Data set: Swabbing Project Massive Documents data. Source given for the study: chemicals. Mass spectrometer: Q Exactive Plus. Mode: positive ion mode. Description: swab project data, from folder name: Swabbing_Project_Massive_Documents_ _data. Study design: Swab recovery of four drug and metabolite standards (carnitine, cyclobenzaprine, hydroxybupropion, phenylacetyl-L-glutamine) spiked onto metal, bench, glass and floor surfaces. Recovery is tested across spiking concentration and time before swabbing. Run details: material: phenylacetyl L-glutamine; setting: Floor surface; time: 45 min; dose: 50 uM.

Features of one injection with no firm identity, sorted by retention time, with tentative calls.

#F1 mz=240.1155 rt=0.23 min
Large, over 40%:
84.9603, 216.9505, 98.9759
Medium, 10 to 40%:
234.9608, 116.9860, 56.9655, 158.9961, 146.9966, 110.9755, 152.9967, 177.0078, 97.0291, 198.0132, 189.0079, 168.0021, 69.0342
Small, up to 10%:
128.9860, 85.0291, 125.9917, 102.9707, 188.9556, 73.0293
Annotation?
Likely calcium adduct ion: CaC10H20N2O2+. Confidence 0.57.

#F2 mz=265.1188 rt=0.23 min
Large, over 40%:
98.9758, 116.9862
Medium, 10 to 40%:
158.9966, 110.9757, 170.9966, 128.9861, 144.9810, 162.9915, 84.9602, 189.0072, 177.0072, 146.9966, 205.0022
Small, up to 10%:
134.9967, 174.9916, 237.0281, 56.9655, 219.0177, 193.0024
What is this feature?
Likely calcium adduct ion: CaC7H21N4O4+. Confidence 0.87.

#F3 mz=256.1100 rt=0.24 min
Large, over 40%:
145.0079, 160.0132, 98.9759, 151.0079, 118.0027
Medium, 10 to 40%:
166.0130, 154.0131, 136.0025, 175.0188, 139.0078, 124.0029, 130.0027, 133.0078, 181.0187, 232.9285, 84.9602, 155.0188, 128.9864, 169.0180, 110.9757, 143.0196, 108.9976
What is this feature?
Reads as inorganic or metal-containing ion. This scan alone may not settle the call. Confidence 0.78.
